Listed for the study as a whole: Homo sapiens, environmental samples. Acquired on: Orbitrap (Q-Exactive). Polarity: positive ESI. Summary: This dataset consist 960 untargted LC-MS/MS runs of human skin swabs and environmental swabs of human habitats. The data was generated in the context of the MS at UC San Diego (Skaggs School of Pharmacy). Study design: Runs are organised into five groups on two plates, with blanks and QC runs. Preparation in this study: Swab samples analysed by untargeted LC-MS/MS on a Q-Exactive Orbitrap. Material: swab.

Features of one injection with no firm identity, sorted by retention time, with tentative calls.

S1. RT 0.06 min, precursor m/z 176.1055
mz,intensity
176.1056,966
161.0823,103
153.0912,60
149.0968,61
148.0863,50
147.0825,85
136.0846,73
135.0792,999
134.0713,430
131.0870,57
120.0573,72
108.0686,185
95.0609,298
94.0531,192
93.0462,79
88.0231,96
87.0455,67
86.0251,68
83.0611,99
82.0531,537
Low-mass fragments fit 161.0823 C8H9N4+, 134.0713 C7H8N3+, 83.0611 C4H7N2+. No confident formula. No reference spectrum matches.

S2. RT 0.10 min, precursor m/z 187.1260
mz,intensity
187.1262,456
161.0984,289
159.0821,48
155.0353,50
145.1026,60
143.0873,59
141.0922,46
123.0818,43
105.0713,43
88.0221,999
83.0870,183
C9H19N2S+; most likely C9H18N2S as [M+H]+. No structure assigned. A better scan would help confirm this. Confidence 0.83.
Possible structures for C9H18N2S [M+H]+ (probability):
0.21 3-cyclohexyl-1,1-dimethylthiourea, CN(C)C(=S)NC1CCCCC1
0.04 N,4-diethyl-4-methyl-1,3-thiazinan-2-imine, CCN=C1NC(C)(CC)CCS1
0.75 other

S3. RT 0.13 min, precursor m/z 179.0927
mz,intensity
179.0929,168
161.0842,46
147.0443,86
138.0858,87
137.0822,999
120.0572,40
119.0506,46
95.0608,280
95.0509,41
Precursor loses C2H2O to 137.0822. Tentative composition C8H11N4O+. Confidence 0.80.

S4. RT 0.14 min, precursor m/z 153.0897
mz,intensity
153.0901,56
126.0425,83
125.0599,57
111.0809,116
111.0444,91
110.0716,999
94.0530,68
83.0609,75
Assigned ions: 125.0599 C7H9O2+, 111.0809 C7H11O+, 111.0444 C6H7O2+. C9H13O2+; most likely C9H12O2 as [M+H]+. No structure assigned.

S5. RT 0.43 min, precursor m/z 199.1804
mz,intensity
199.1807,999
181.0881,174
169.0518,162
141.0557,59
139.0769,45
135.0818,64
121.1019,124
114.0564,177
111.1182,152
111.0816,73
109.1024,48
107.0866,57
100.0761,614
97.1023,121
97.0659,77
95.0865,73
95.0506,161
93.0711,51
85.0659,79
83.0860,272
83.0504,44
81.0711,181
Tentative composition C11H23N2O+. Another ion of the same compound would help confirm this. Confidence 0.86.

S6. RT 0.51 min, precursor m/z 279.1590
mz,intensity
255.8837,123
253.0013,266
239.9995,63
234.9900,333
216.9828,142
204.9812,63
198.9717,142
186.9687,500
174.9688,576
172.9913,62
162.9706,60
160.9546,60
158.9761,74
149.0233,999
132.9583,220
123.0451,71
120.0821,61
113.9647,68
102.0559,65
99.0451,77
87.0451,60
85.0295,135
Main product ions: 149.0233 C8H5O3+, 123.0451 C7H7O2+, 99.0451 C5H7O2+, 85.0295 C4H5O2+. C16H23O4+; most likely C16H22O4 as [M+H]+. No structure assigned. Some main peaks are unassigned, so the spectrum may be mixed.

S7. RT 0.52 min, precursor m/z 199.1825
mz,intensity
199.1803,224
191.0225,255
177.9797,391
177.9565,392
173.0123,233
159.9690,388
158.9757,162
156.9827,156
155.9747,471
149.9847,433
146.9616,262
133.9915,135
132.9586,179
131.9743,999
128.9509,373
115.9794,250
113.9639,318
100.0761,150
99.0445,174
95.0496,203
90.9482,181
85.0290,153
Low-mass fragments fit 100.0761 C5H10NO+. No confident formula. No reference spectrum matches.

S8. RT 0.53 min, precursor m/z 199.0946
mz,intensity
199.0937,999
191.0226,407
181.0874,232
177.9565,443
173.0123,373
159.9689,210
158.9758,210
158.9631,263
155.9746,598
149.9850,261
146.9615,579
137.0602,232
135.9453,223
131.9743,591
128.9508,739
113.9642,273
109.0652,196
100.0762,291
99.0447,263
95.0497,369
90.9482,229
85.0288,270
No confident formula. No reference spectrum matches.

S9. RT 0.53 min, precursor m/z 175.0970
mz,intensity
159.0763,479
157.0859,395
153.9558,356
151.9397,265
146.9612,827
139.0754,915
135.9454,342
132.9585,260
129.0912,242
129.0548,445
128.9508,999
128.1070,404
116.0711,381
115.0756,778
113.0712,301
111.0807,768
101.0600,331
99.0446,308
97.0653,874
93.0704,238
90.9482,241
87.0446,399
Precursor loses 2 H2O to 139.0754, C2H6O to 129.0548, C2H4O2 to 115.0756, CH2O2 + H2O to 111.0807. Main product ions: 139.0754 C8H11O2+, 115.0756 C6H11O2+, 97.0653 C6H9O+. C8H15O4+; most likely C8H14O4 as [M+H]+. No structure assigned. Some main peaks are unassigned, so the spectrum may be mixed.

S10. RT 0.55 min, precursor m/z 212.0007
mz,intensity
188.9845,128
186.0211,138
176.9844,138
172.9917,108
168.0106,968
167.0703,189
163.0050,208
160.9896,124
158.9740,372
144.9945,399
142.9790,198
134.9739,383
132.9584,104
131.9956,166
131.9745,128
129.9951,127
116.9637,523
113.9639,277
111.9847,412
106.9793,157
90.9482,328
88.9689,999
Probably not a sample metabolite as such: iron adduct ion, FeC7H10NO3+. Confidence 0.93.

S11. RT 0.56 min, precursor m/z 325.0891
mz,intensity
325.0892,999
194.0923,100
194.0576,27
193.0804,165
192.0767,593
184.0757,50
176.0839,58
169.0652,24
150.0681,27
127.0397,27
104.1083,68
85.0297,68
Tentative composition C13H18NaO8+. A better scan would help confirm this. Confidence 0.84.

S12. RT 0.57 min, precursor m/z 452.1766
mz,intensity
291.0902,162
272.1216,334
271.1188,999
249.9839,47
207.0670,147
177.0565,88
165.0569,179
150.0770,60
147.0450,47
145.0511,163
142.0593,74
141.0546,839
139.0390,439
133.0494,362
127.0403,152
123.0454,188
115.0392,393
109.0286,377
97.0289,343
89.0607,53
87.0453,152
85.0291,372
Peaks explained: 271.1188 C13H19O6+, 141.0546 C7H9O3+. Tentatively COc1cc(OC2OC(COC3OCC(O)(CO)C3O)C(O)C(O)C2O)ccc1O or a related isomer (C18H26O12, [M+NH4]+). Confidence 0.51.

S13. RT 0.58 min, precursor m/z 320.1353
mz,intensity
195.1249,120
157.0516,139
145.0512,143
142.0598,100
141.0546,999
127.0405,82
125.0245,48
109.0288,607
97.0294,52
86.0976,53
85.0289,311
Tentative composition C13H22NO8+. A better scan would help confirm this. Confidence 0.60.

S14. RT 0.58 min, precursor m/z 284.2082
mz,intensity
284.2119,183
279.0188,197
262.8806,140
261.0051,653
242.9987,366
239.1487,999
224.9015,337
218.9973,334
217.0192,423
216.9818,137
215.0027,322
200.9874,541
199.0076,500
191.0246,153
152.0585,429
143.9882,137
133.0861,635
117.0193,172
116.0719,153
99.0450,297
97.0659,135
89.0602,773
No confident formula. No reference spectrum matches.

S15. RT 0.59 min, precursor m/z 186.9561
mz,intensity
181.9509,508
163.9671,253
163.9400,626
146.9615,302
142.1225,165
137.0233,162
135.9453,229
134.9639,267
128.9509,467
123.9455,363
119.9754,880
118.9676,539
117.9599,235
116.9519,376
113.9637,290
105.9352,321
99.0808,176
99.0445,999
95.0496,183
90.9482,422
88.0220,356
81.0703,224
Reads as inorganic or metal-containing ion. A better scan would help confirm this. Confidence 0.78.

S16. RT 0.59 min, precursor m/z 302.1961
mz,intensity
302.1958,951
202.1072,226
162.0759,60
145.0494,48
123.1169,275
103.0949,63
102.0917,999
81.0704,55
Peaks explained: 202.1072 C9H16NO4+, 123.1169 C9H15+, 102.0917 C5H12NO+. Tentatively CC1(C)CC(OC(=O)CCC(=O)O)CC(C)(C)N1CCO or a related isomer (C15H27NO5, [M+H]+). Confidence 0.51.
Possible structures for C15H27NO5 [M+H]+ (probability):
0.30 CC1(C)CC(O)CC(C)(C)N1CCOC(=O)CCC(=O)O
0.30 CC1(C)CC(OC(=O)CCC(=O)O)CC(C)(C)N1CCO
0.40 other

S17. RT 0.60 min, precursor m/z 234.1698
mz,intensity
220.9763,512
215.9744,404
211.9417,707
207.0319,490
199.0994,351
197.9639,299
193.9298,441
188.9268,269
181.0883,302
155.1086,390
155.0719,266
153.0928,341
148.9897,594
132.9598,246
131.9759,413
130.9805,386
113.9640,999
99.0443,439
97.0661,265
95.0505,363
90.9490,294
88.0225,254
Tentative composition C11H24NO4+. A better scan would help confirm this. Some main peaks are unassigned, so the spectrum may be mixed.

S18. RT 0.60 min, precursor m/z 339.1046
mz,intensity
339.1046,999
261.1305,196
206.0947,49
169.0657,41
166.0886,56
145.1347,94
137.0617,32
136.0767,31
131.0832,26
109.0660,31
Composition C14H20NaO8+; not identified further. A better scan would help confirm this.

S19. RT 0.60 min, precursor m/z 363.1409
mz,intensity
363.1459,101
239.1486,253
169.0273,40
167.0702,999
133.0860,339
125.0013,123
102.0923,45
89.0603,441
Fragment formulas: 239.1486 C10H23O6+, 167.0702 C9H11O3+, 133.0860 C6H13O3+, 89.0603 C4H9O2+. C12H28O10P+; most likely C12H27O10P as [M+H]+. No structure assigned. Class: Organic phosphoric acids and derivatives. Confidence 0.83.
Possible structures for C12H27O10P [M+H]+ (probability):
0.45 hexaethylene glycol monophosphate, O=P(O)(O)OCCOCCOCCOCCOCCOCCO
0.04 bis[2-[2-(2-hydroxyethoxy)ethoxy]ethyl] hydrogen phosphate, O=P(O)(OCCOCCOCCO)OCCOCCOCCO
0.51 other

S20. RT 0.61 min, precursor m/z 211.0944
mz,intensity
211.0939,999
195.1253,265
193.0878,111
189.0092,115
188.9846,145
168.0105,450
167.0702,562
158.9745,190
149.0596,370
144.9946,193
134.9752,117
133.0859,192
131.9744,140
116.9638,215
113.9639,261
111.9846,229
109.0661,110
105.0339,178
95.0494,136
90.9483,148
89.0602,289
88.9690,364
Tentative composition C9H16NaO4+. A better scan would help confirm this.

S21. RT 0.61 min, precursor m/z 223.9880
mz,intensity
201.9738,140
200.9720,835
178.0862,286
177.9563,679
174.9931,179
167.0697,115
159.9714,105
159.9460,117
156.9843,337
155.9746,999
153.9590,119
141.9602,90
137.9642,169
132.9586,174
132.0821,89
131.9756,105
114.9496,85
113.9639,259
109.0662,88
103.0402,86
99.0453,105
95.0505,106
Reads as inorganic or metal-containing ion. Confidence 0.80.

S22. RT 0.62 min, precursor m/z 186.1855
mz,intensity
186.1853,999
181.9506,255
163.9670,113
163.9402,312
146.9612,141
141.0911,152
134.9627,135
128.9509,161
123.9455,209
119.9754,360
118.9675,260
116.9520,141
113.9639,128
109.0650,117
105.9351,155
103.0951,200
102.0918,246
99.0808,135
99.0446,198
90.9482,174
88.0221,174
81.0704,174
Reads as inorganic or metal-containing ion. Confidence 0.80.
